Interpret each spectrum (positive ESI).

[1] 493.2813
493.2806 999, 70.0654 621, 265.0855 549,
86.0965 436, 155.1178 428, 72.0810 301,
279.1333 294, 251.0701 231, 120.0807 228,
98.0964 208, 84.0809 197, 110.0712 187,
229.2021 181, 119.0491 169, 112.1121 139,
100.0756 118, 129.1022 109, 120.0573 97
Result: Ion formula probably C28H37N4O4+. (p = 0.50). Retention 127 s.
Possible structures for C28H36N4O4 [M+H]+ (probability): O=C1C2c3cc(ccc3OC2c2ccc(O)cc2)C2CC(O)=NCCCN1CCCCNCCCN2 0.21; something else 0.79
Assigned peaks: m/z 70.0654 C4H8N+; m/z 72.0810 C4H10N+; m/z 84.0809 C5H10N+; m/z 86.0965 C5H12N+; m/z 98.0964 C6H12N+; m/z 100.0756 C5H10NO+; m/z 110.0712 C5H8N3+; m/z 112.1121 C7H14N+; m/z 119.0491 C8H7O+; m/z 120.0573 C8H8O+•; m/z 155.1178 C8H15N2O+; m/z 229.2021 C11H25N4O+; m/z 251.0701 C16H11O3+; m/z 265.0855 C17H13O3+; m/z 279.1333 C14H19N2O4+; m/z 493.2806 C28H37N4O4+ (precursor)

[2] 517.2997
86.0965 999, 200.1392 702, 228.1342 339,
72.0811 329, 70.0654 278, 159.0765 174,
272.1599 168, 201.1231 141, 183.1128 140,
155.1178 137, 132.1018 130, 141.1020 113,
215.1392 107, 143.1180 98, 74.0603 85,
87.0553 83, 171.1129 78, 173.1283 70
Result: Low-mass fragments fit 159.0765 C6H11N2O3+, 155.1178 C8H15N2O+, 143.1180 C7H15N2O+, 87.0553 C3H7N2O+, 86.0965 C5H12N+, 74.0603 C3H8NO+, 72.0811 C4H10N+, 70.0654 C4H8N+. Commonly read as 86.0965 (leucine or isoleucine immonium), 70.0654 (proline immonium), though other structures fit. Candidate ion formulas, none certain: C27H41N4O6+, score 0.13. Retention 129 s.

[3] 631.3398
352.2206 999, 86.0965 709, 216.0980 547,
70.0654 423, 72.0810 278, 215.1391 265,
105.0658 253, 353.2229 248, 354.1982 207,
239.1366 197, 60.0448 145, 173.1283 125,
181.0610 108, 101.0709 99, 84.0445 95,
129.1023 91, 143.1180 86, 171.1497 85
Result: Ion formula probably C26H47N8O10+. (p = 0.50). Retention 125 s.
Assigned peaks: m/z 60.0448 C2H6NO+; m/z 70.0654 C4H8N+; m/z 72.0810 C4H10N+; m/z 84.0445 C4H6NO+; m/z 86.0965 C5H12N+; m/z 101.0709 C4H9N2O+; m/z 105.0658 C3H9N2O2+; m/z 143.1180 C7H15N2O+; m/z 171.1497 C9H19N2O+; m/z 173.1283 C8H17N2O2+; m/z 181.0610 C8H9N2O3+; m/z 215.1391 C10H19N2O3+; m/z 239.1366 C8H15N8O+; m/z 354.1982 C12H28N5O7+

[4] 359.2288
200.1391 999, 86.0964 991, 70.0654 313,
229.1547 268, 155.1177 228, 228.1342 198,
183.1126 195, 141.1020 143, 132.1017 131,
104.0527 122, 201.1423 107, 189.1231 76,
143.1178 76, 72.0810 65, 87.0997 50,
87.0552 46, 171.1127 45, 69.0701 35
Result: [M+H]+ of C16H30N4O5; a weak lead is Asn-Leu-Ile, CCC(C)C(NC(=O)C(CC(C)C)NC(=O)C(N)CC(N)=O)C(=O)O or something close to it. Likely class: Polypeptides. (p = 0.52). Retention 124 s.
Assigned peaks: m/z 70.0654 C4H8N+; m/z 72.0810 C4H10N+; m/z 86.0964 C5H12N+; m/z 87.0552 C3H7N2O+; m/z 132.1017 C6H14NO2+; m/z 141.1020 C7H13N2O+; m/z 143.1178 C7H15N2O+; m/z 155.1177 C8H15N2O+; m/z 171.1127 C8H15N2O2+; m/z 183.1126 C9H15N2O2+; m/z 189.1231 C8H17N2O3+; m/z 200.1391 C9H18N3O2+; m/z 228.1342 C10H18N3O3+; m/z 229.1547 C11H21N2O3+

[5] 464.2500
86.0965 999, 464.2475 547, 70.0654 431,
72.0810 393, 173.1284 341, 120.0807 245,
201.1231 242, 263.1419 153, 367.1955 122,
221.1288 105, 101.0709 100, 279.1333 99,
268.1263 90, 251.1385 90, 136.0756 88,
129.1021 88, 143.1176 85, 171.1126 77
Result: Likely formula C20H35N5O6 ([M+Na]+, ion C20H35N5NaO6+). This ion alone may not settle the call. (p = 0.72). Retention 129 s.
Assigned peaks: m/z 70.0654 C4H8N+; m/z 72.0810 C4H10N+; m/z 86.0965 C5H12N+; m/z 101.0709 C4H9N2O+; m/z 136.0756 C8H10NO+; m/z 143.1176 C7H15N2O+; m/z 171.1126 C8H15N2O2+; m/z 173.1284 C8H17N2O2+; m/z 201.1231 C9H17N2O3+; m/z 251.1385 C13H19N2O3+; m/z 279.1333 C14H19N2O4+; m/z 464.2475 C20H35N5NaO6+ (precursor)

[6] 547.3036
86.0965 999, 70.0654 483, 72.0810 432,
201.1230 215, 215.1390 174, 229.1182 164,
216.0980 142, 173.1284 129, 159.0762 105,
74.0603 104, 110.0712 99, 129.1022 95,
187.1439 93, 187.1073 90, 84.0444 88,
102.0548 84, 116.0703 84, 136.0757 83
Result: Low-mass fragments fit 159.0762 C6H11N2O3+, 136.0757 C8H10NO+, 116.0703 C5H10NO2+, 102.0548 C4H8NO2+, 86.0965 C5H12N+, 84.0444 C4H6NO+, 74.0603 C3H8NO+, 72.0810 C4H10N+, 70.0654 C4H8N+. Commonly read as 86.0965 (leucine or isoleucine immonium), 70.0654 (proline immonium), though other structures fit. Candidate ion formulas, none certain: C26H47N2O8S+, score 0.28. Retention 127 s.

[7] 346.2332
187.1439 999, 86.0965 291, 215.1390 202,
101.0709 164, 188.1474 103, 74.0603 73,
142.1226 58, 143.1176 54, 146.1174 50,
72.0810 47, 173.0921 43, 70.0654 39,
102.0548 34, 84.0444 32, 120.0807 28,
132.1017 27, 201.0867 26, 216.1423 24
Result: [M+H]+ of C16H31N3O5; a weak lead is Thr-Leu-Ile, CCC(C)C(NC(=O)C(CC(C)C)NC(=O)C(N)C(C)O)C(=O)O or something close to it. Likely class: Polypeptides. (p = 0.52). Retention 124 s.
Possible structures for C16H31N3O5 [M+H]+ (probability): Thr-Ile-Ile, CCC(C)C(NC(=O)C(NC(=O)C(N)C(C)O)C(C)CC)C(=O)O 0.13; Thr-Ile-Leu, CCC(C)C(NC(=O)C(N)C(C)O)C(=O)NC(CC(C)C)C(=O)O 0.07; Thr-Leu-Ile, CCC(C)C(NC(=O)C(CC(C)C)NC(=O)C(N)C(C)O)C(=O)O 0.05; something else 0.75
Assigned peaks: m/z 72.0810 C4H10N+; m/z 74.0603 C3H8NO+; m/z 86.0965 C5H12N+; m/z 101.0709 C4H9N2O+; m/z 142.1226 C8H16NO+; m/z 143.1176 C7H15N2O+; m/z 146.1174 C7H16NO2+; m/z 173.0921 C7H13N2O3+; m/z 187.1439 C9H19N2O2+; m/z 215.1390 C10H19N2O3+

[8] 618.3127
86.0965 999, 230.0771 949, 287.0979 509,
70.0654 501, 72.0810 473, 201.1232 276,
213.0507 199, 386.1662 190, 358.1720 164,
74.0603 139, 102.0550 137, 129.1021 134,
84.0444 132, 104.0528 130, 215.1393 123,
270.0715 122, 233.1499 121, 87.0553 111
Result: Low-mass fragments fit 102.0550 C4H8NO2+, 87.0553 C3H7N2O+, 86.0965 C5H12N+, 84.0444 C4H6NO+, 74.0603 C3H8NO+, 72.0810 C4H10N+, 70.0654 C4H8N+. Commonly read as 86.0965 (leucine or isoleucine immonium), 70.0654 (proline immonium), though other structures fit. Retention 126 s.

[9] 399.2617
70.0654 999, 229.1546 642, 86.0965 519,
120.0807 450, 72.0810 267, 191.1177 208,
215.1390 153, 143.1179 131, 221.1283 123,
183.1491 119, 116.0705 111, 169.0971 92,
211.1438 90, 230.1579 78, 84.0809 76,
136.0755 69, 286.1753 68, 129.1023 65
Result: [M+H]+ of C19H34N4O5; a weak lead is CCC(C)C(NC(=O)C1CCCN1C(=O)C(NC(=O)C(C)N)C(C)C)C(=O)O or something close to it. Likely class: Polypeptides. (p = 0.52). Retention 126 s.
Possible structures for C19H34N4O5 [M+H]+ (probability): CCC(C)C(NC(=O)C1CCCN1C(=O)C(NC(=O)C(C)N)C(C)C)C(=O)O 0.12; CCC(C)C(NC(=O)C1CCCN1C(=O)C(C)NC(=O)C(N)C(C)C)C(=O)O (in silico) 0.04; something else 0.84
Assigned peaks: m/z 70.0654 C4H8N+; m/z 72.0810 C4H10N+; m/z 84.0809 C5H10N+; m/z 86.0965 C5H12N+; m/z 116.0705 C5H10NO2+; m/z 136.0755 C8H10NO+; m/z 143.1179 C7H15N2O+; m/z 169.0971 C8H13N2O2+; m/z 183.1491 C10H19N2O+; m/z 191.1177 C11H15N2O+; m/z 211.1438 C11H19N2O2+; m/z 215.1390 C10H19N2O3+; m/z 221.1283 C12H17N2O2+; m/z 229.1546 C11H21N2O3+; m/z 286.1753 C13H24N3O4+

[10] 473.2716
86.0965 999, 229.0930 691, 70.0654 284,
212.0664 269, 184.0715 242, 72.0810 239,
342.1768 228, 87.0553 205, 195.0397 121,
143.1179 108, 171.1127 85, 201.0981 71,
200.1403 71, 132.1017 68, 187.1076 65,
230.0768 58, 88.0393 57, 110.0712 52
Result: Likely formula C20H36N6O7 ([M+H]+, ion C20H37N6O7+). (p = 0.86). Retention 128 s.
Assigned peaks: m/z 70.0654 C4H8N+; m/z 72.0810 C4H10N+; m/z 86.0965 C5H12N+; m/z 87.0553 C3H7N2O+; m/z 88.0393 C3H6NO2+; m/z 110.0712 C5H8N3+; m/z 132.1017 C6H14NO2+; m/z 143.1179 C7H15N2O+; m/z 171.1127 C8H15N2O2+; m/z 184.0715 C7H10N3O3+; m/z 187.1076 C8H15N2O3+; m/z 195.0397 C8H7N2O4+; m/z 201.0981 C7H13N4O3+; m/z 212.0664 C8H10N3O4+; m/z 229.0930 C8H13N4O4+; m/z 230.0768 C8H12N3O5+; m/z 342.1768 C14H24N5O5+

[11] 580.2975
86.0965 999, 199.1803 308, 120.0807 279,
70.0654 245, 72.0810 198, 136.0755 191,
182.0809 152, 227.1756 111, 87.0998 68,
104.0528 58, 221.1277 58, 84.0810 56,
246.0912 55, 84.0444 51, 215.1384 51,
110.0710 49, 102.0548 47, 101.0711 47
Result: Low-mass fragments fit 86.0965 C5H12N+, 84.0810 C5H10N+, 84.0444 C4H6NO+, 72.0810 C4H10N+, 70.0654 C4H8N+. Commonly read as 86.0965 (leucine or isoleucine immonium), 70.0654 (proline immonium), though other structures fit. Retention 129 s.

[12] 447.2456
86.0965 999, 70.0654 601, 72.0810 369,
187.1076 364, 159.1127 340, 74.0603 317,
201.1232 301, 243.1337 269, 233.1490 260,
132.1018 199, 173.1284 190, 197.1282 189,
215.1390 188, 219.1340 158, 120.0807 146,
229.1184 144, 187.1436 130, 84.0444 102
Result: Likely formula C19H34N4O8 ([M+H]+, ion C19H35N4O8+). (p = 0.81). Retention 124 s.
Assigned peaks: m/z 70.0654 C4H8N+; m/z 72.0810 C4H10N+; m/z 74.0603 C3H8NO+; m/z 84.0444 C4H6NO+; m/z 86.0965 C5H12N+; m/z 132.1018 C6H14NO2+; m/z 159.1127 C7H15N2O2+; m/z 173.1284 C8H17N2O2+; m/z 187.1076 C8H15N2O3+; m/z 187.1436 C9H19N2O2+; m/z 197.1282 C10H17N2O2+; m/z 201.1232 C9H17N2O3+; m/z 215.1390 C10H19N2O3+; m/z 219.1340 C9H19N2O4+; m/z 229.1184 C10H17N2O4+; m/z 233.1490 C10H21N2O4+; m/z 243.1337 C11H19N2O4+

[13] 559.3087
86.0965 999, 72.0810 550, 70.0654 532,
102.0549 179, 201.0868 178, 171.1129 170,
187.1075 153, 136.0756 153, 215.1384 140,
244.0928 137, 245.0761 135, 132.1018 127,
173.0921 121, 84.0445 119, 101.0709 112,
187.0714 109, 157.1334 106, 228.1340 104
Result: Likely formula C24H42N6O9 ([M+H]+, ion C24H43N6O9+). This scan alone may not settle the call. (p = 0.71). Retention 123 s.
Assigned peaks: m/z 70.0654 C4H8N+; m/z 72.0810 C4H10N+; m/z 84.0445 C4H6NO+; m/z 86.0965 C5H12N+; m/z 101.0709 C4H9N2O+; m/z 102.0549 C4H8NO2+; m/z 132.1018 C6H14NO2+; m/z 136.0756 C8H10NO+; m/z 157.1334 C8H17N2O+; m/z 171.1129 C8H15N2O2+; m/z 173.0921 C7H13N2O3+; m/z 187.0714 C7H11N2O4+; m/z 187.1075 C8H15N2O3+; m/z 201.0868 C8H13N2O4+; m/z 215.1384 C10H19N2O3+; m/z 228.1340 C10H18N3O3+; m/z 244.0928 C9H14N3O5+; m/z 245.0761 C9H13N2O6+

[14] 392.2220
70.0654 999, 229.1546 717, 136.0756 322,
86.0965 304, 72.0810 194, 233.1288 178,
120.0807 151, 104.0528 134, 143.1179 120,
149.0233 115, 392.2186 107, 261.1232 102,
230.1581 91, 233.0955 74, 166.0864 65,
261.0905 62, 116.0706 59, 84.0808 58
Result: Low-mass fragments fit 143.1179 C7H15N2O+, 116.0706 C5H10NO2+, 86.0965 C5H12N+, 84.0808 C5H10N+, 72.0810 C4H10N+, 70.0654 C4H8N+. Commonly read as 86.0965 (leucine or isoleucine immonium), 70.0654 (proline immonium), though other structures fit. Retention 128 s.

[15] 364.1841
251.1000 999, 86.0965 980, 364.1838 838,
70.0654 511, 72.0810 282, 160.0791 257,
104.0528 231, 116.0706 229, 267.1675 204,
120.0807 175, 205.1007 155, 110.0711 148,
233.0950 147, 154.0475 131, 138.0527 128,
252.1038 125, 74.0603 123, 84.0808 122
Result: Ion formula probably C16H27N3NaO5+. (p = 0.59). Retention 128 s.
Assigned peaks: m/z 70.0654 C4H8N+; m/z 72.0810 C4H10N+; m/z 74.0603 C3H8NO+; m/z 84.0808 C5H10N+; m/z 86.0965 C5H12N+; m/z 110.0711 C5H8N3+; m/z 116.0706 C5H10NO2+; m/z 138.0527 C5H9NNaO2+; m/z 154.0475 C5H9NNaO3+; m/z 251.1000 C10H16N2NaO4+; m/z 267.1675 C12H24N2NaO3+ (loss of C4H3NO2); m/z 364.1838 C16H27N3NaO5+ (precursor)

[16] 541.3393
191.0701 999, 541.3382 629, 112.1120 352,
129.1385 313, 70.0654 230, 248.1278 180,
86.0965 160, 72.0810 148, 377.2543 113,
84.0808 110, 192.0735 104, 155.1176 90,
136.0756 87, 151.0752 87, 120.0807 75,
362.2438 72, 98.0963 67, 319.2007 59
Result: Likely formula C30H44N4O5 ([M+H]+, ion C30H45N4O5+). (p = 0.88). Retention 122 s.
Assigned peaks: m/z 70.0654 C4H8N+; m/z 72.0810 C4H10N+; m/z 84.0808 C5H10N+; m/z 86.0965 C5H12N+; m/z 98.0963 C6H12N+; m/z 112.1120 C7H14N+; m/z 129.1385 C7H17N2+; m/z 136.0756 C8H10NO+; m/z 151.0752 C9H11O2+; m/z 155.1176 C8H15N2O+; m/z 191.0701 C11H11O3+; m/z 248.1278 C14H18NO3+; m/z 319.2007 C18H27N2O3+; m/z 362.2438 C20H32N3O3+; m/z 377.2543 C20H33N4O3+; m/z 541.3382 C30H45N4O5+ (precursor)

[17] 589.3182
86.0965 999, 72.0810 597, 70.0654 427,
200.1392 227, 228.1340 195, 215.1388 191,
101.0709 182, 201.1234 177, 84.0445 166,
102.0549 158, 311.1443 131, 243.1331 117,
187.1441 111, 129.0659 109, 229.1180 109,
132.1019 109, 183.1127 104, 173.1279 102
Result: Ion formula probably C25H45N6O10+. (p = 0.70). Retention 124 s.
Assigned peaks: m/z 70.0654 C4H8N+; m/z 72.0810 C4H10N+; m/z 84.0445 C4H6NO+; m/z 86.0965 C5H12N+; m/z 101.0709 C4H9N2O+; m/z 102.0549 C4H8NO2+; m/z 129.0659 C5H9N2O2+; m/z 132.1019 C6H14NO2+; m/z 173.1279 C8H17N2O2+; m/z 183.1127 C9H15N2O2+; m/z 187.1441 C9H19N2O2+; m/z 200.1392 C9H18N3O2+; m/z 201.1234 C9H17N2O3+; m/z 215.1388 C10H19N2O3+; m/z 228.1340 C10H18N3O3+; m/z 229.1180 C10H17N2O4+; m/z 243.1331 C11H19N2O4+

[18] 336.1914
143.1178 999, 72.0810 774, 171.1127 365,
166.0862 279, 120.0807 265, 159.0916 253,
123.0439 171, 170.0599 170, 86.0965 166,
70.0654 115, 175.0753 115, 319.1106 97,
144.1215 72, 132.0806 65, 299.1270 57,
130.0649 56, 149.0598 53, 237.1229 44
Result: [M+H]+ of C17H25N3O4; a weak lead is Ala-Val-Phe, CC(N)C(=O)NC(C(=O)NC(Cc1ccccc1)C(=O)O)C(C)C or something close to it. Likely class: Polypeptides. (p = 0.53). Retention 125 s.
Possible structures for C17H25N3O4 [M+H]+ (probability): Ala-Val-Phe, CC(N)C(=O)NC(C(=O)NC(Cc1ccccc1)C(=O)O)C(C)C 0.25; Val-Ala-Phe, CC(NC(=O)C(N)C(C)C)C(=O)NC(Cc1ccccc1)C(=O)O 0.07; something else 0.68
Assigned peaks: m/z 70.0654 C4H8N+; m/z 72.0810 C4H10N+; m/z 86.0965 C5H12N+; m/z 123.0439 C7H7O2+; m/z 130.0649 C9H8N+; m/z 132.0806 C9H10N+; m/z 143.1178 C7H15N2O+; m/z 149.0598 C9H9O2+; m/z 159.0916 C10H11N2+; m/z 166.0862 C9H12NO2+; m/z 170.0599 C11H8NO+; m/z 171.1127 C8H15N2O2+; m/z 175.0753 C11H11O2+; m/z 237.1229 C12H17N2O3+ (loss of C5H9NO)

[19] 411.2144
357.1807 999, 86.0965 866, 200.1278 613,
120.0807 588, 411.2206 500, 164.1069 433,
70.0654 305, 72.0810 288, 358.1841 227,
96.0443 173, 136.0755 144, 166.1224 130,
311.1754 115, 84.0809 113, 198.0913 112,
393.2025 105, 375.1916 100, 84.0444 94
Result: Low-mass fragments fit 86.0965 C5H12N+, 84.0809 C5H10N+, 84.0444 C4H6NO+, 72.0810 C4H10N+, 70.0654 C4H8N+. Commonly read as 86.0965 (leucine or isoleucine immonium), 70.0654 (proline immonium), though other structures fit. Retention 127 s.

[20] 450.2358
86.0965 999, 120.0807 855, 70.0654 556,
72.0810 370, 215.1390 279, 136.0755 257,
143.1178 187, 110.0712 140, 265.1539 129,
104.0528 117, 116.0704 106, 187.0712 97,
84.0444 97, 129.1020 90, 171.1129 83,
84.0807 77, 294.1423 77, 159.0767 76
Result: Likely formula C21H31N5O6 ([M+H]+, ion C21H32N5O6+). This scan alone may not settle the call. (p = 0.82). Retention 126 s.
Possible structures for C21H31N5O6 [M+H]+ (probability): CC(NC(=O)C(Cc1ccccc1)NC(=O)C(N)CC(N)=O)C(=O)NC(C(=O)O)C(C)C (in silico) 0.15; something else 0.85
Assigned peaks: m/z 70.0654 C4H8N+; m/z 72.0810 C4H10N+; m/z 84.0444 C4H6NO+; m/z 84.0807 C5H10N+; m/z 86.0965 C5H12N+; m/z 110.0712 C5H8N3+; m/z 116.0704 C5H10NO2+; m/z 136.0755 C8H10NO+; m/z 143.1178 C7H15N2O+; m/z 159.0767 C6H11N2O3+; m/z 171.1129 C8H15N2O2+; m/z 187.0712 C7H11N2O4+; m/z 215.1390 C10H19N2O3+; m/z 265.1539 C14H21N2O3+

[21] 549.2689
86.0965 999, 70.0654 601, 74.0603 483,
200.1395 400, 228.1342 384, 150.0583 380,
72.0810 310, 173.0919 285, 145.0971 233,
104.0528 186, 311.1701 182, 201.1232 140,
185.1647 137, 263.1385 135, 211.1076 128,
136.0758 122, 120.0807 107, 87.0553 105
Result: Ion formula probably C30H37N4O6+. This ion alone may not settle the call. (p = 0.63). Retention 123 s.
Assigned peaks: m/z 70.0654 C4H8N+; m/z 72.0810 C4H10N+; m/z 74.0603 C3H8NO+; m/z 86.0965 C5H12N+; m/z 87.0553 C3H7N2O+; m/z 136.0758 C8H10NO+; m/z 145.0971 C6H13N2O2+; m/z 173.0919 C7H13N2O3+; m/z 185.1647 C10H21N2O+; m/z 200.1395 C9H18N3O2+; m/z 201.1232 C9H17N2O3+; m/z 211.1076 C10H15N2O3+; m/z 228.1342 C10H18N3O3+; m/z 263.1385 C14H19N2O3+; m/z 311.1701 C14H23N4O4+

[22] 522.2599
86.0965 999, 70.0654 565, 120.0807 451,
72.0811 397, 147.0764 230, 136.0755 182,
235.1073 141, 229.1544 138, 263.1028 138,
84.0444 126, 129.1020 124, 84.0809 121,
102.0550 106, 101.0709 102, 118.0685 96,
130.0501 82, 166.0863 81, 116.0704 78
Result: Low-mass fragments fit 147.0764 C5H11N2O3+, 130.0501 C5H8NO3+, 116.0704 C5H10NO2+, 102.0550 C4H8NO2+, 101.0709 C4H9N2O+, 86.0965 C5H12N+, 84.0809 C5H10N+, 84.0444 C4H6NO+, 72.0811 C4H10N+, 70.0654 C4H8N+. Commonly read as 86.0965 (leucine or isoleucine immonium), 70.0654 (proline immonium), though other structures fit. Candidate ion formulas, none certain: C29H36N3O6+, score 0.17. Retention 126 s.

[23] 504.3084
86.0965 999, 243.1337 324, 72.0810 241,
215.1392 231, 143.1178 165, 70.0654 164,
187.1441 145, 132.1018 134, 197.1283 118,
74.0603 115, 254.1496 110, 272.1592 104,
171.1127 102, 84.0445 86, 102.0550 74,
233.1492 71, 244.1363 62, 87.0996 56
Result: Low-mass fragments fit 143.1178 C7H15N2O+, 102.0550 C4H8NO2+, 86.0965 C5H12N+, 84.0445 C4H6NO+, 74.0603 C3H8NO+, 72.0810 C4H10N+, 70.0654 C4H8N+. Commonly read as 86.0965 (leucine or isoleucine immonium), 70.0654 (proline immonium), though other structures fit. Retention 126 s.

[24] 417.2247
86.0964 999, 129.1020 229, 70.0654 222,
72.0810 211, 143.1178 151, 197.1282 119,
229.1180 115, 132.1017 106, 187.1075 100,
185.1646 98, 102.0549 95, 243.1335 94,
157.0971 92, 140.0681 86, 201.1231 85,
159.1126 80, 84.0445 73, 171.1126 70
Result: Low-mass fragments fit 157.0971 C7H13N2O2+, 102.0549 C4H8NO2+, 86.0964 C5H12N+, 84.0445 C4H6NO+, 72.0810 C4H10N+, 70.0654 C4H8N+. Commonly read as 86.0964 (leucine or isoleucine immonium), 70.0654 (proline immonium), though other structures fit. Retention 124 s.

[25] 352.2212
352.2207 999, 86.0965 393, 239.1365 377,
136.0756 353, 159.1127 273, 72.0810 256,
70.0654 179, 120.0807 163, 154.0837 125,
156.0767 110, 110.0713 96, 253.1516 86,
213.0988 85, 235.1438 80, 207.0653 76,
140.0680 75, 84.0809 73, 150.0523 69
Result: Likely formula C16H31N3O4 ([M+Na]+, ion C16H31N3NaO4+). (p = 0.73). Retention 127 s.
Possible structures for C16H31N3O4 [M+Na]+ (probability): Val-Val-Ile, CCC(C)C(NC(=O)C(NC(=O)C(N)C(C)C)C(C)C)C(=O)O 0.10; Val-Val-Leu, CC(C)CC(NC(=O)C(NC(=O)C(N)C(C)C)C(C)C)C(=O)O 0.03; something else 0.87
Assigned peaks: m/z 70.0654 C4H8N+; m/z 72.0810 C4H10N+; m/z 84.0809 C5H10N+; m/z 86.0965 C5H12N+; m/z 110.0713 C5H8N3+; m/z 136.0756 C8H10NO+; m/z 140.0680 C5H11NNaO2+; m/z 150.0523 C6H9NNaO2+; m/z 154.0837 C6H13NNaO2+; m/z 156.0767 C6H10N3O2+; m/z 159.1127 C7H15N2O2+; m/z 213.0988 C10H15NO4+•; m/z 235.1438 C13H19N2O2+; m/z 239.1365 C10H20N2NaO3+; m/z 253.1516 C11H22N2NaO3+ (loss of C5H9NO); m/z 352.2207 C16H31N3NaO4+ (precursor)

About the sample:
Organism or sample type: Mus musculus
Mass spectrometer: Q Exactive
Material: feces
Method: C18 UHPLC, Q Exactive, positive mode
Strain: C57BL/6N
Project: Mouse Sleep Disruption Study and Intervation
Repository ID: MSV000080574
